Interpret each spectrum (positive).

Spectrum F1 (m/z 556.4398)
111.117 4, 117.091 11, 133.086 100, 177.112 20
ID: By mass alone: 133.086 C6H13O3+, 117.091 C6H13O2+. Often a marker: 133.086 (polyethylene glycol unit); isomers are possible. Formula: undetermined. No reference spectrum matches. Observed at 357 s.

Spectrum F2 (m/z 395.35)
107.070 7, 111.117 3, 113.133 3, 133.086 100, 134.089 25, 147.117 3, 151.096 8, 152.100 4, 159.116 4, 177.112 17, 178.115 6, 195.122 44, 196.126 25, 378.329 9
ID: By mass alone: 133.086 C6H13O3+, 107.070 C4H11O3+. Often a marker: 133.086 (polyethylene glycol unit); isomers are possible. Formula: undetermined. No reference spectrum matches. Observed at 358 s.

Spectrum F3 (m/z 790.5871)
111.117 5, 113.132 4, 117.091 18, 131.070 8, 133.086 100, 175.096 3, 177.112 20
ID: By mass alone: 133.086 C6H13O3+, 131.070 C6H11O3+, 117.091 C6H13O2+, 111.117 C8H15+. Often a marker: 133.086 (polyethylene glycol unit); isomers are possible. Formula: undetermined. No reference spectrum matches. Observed at 360 s.

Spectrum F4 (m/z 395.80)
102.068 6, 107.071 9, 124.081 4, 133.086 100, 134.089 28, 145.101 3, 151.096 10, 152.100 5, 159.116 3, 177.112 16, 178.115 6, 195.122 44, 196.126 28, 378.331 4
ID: By mass alone: 133.086 C6H13O3+, 107.071 C4H11O3+. Often a marker: 133.086 (polyethylene glycol unit); isomers are possible. Formula: undetermined. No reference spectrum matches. Observed at 363 s.

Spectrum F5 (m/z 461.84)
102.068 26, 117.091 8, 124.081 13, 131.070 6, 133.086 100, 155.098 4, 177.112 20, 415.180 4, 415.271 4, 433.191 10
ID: By mass alone: 133.086 C6H13O3+, 131.070 C6H11O3+, 117.091 C6H13O2+. Often a marker: 133.086 (polyethylene glycol unit); isomers are possible. Formula: undetermined. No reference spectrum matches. Observed at 364 s.

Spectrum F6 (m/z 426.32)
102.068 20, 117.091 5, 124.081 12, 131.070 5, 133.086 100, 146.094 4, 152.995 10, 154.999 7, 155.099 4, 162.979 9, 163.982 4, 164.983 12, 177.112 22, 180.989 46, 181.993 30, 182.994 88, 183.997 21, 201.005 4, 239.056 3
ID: By mass alone: 133.086 C6H13O3+, 131.070 C6H11O3+. Often a marker: 133.086 (polyethylene glycol unit); isomers are possible. Formula: undetermined. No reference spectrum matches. Observed at 365 s.

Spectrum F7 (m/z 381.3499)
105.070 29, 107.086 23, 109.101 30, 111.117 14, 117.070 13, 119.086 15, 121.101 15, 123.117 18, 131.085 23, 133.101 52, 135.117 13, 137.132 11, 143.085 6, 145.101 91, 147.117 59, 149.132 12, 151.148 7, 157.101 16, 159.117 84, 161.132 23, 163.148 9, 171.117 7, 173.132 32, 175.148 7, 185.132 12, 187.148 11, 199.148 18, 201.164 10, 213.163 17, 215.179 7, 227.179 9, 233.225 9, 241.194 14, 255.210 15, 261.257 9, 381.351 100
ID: By mass alone: 173.132 C13H17+, 171.117 C13H15+, 163.148 C12H19+, 161.132 C12H17+, 159.117 C12H15+, 157.101 C12H13+, 151.148 C11H19+, 149.132 C11H17+, 147.117 C11H15+, 145.101 C11H13+, 143.085 C11H11+, 137.132 C10H17+, 135.117 C10H15+, 133.101 C10H13+, 131.085 C10H11+, 123.117 C9H15+, 119.086 C9H11+, 117.070 C9H9+, 111.117 C8H15+, 109.101 C8H13+, 107.086 C8H11+, 105.070 C8H9+. Formula: undetermined. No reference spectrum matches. Observed at 366 s.

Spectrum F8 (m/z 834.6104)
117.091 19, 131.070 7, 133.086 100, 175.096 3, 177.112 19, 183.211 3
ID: By mass alone: 133.086 C6H13O3+, 131.070 C6H11O3+, 117.091 C6H13O2+. Often a marker: 133.086 (polyethylene glycol unit); isomers are possible. Formula: undetermined. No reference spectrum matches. Observed at 366 s.

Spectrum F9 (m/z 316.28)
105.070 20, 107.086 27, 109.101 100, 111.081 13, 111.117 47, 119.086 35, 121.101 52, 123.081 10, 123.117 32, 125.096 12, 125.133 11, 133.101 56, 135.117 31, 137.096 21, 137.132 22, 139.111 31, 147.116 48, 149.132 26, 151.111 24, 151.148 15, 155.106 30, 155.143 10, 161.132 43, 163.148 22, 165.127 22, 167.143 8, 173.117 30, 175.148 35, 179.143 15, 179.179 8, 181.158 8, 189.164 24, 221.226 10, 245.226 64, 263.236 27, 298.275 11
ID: By mass alone: 125.133 C9H17+, 111.117 C8H15+, 111.081 C7H11O+, 109.101 C8H13+, 107.086 C8H11+, 105.070 C8H9+. Formula: undetermined. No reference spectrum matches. Observed at 368 s.

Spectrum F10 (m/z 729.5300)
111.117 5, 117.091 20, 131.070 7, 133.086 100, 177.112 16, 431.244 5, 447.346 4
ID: By mass alone: 133.086 C6H13O3+, 131.070 C6H11O3+, 117.091 C6H13O2+, 111.117 C8H15+. Often a marker: 133.086 (polyethylene glycol unit); isomers are possible. Formula: undetermined. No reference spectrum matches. Observed at 368 s.

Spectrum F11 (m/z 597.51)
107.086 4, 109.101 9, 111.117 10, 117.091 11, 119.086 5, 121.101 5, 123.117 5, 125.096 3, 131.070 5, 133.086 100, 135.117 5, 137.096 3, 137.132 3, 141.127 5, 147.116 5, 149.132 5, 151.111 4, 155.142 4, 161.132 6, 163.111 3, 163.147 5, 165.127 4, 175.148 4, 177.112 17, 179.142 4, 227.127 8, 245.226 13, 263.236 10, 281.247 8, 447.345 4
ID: By mass alone: 161.132 C12H17+, 147.116 C11H15+, 135.117 C10H15+, 133.086 C6H13O3+, 117.091 C6H13O2+, 111.117 C8H15+, 109.101 C8H13+. Often a marker: 133.086 (polyethylene glycol unit); isomers are possible. Formula: undetermined. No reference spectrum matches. Observed at 368 s.

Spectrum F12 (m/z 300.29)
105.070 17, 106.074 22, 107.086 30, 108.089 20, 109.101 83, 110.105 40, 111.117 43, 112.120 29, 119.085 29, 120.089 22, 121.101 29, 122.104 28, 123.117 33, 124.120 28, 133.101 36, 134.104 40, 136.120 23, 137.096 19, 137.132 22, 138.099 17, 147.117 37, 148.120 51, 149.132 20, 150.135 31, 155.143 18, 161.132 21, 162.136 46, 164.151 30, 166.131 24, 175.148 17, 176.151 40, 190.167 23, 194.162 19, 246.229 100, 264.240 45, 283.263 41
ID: By mass alone: 155.143 C10H19O+, 111.117 C8H15+. Formula: undetermined. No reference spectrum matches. Observed at 368 s.

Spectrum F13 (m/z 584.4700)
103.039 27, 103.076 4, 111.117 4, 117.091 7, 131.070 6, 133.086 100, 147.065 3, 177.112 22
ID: By mass alone: 133.086 C6H13O3+, 131.070 C6H11O3+, 117.091 C6H13O2+, 103.039 C4H7O3+. Often a marker: 133.086 (polyethylene glycol unit); isomers are possible. Formula: undetermined. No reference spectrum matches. Observed at 369 s.

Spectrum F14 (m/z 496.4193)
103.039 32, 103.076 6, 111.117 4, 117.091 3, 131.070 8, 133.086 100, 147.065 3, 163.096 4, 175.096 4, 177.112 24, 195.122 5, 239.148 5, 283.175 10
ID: By mass alone: 133.086 C6H13O3+, 131.070 C6H11O3+, 103.076 C5H11O2+, 103.039 C4H7O3+. Often a marker: 133.086 (polyethylene glycol unit); isomers are possible. Formula: undetermined. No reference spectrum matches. Observed at 371 s.

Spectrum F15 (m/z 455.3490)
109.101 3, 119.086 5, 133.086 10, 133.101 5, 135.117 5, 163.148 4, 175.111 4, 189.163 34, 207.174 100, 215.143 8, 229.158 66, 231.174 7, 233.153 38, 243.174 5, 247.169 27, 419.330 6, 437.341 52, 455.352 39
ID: By mass alone: 133.086 C6H13O3+. Formula: undetermined. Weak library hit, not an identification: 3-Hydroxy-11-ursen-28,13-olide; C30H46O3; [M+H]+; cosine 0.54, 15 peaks. Observed at 371 s.

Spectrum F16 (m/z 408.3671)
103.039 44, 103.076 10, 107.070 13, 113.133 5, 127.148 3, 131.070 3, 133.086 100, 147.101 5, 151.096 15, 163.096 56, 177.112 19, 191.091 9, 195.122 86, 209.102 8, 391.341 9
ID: By mass alone: 133.086 C6H13O3+, 113.133 C8H17+, 107.070 C4H11O3+, 103.076 C5H11O2+, 103.039 C4H7O3+. Often a marker: 133.086 (polyethylene glycol unit); isomers are possible. Formula: undetermined. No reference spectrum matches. Observed at 371 s.

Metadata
The study covers: Homo sapiens, Felis catus
Mass spectrometer: qExactive
Preparation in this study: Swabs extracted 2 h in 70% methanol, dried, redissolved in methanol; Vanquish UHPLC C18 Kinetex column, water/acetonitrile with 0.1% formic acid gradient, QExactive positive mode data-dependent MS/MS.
Extract: 70% methanol swab extract
Method: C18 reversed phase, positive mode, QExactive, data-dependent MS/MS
Study: Fermentation Festival Samples GNPS
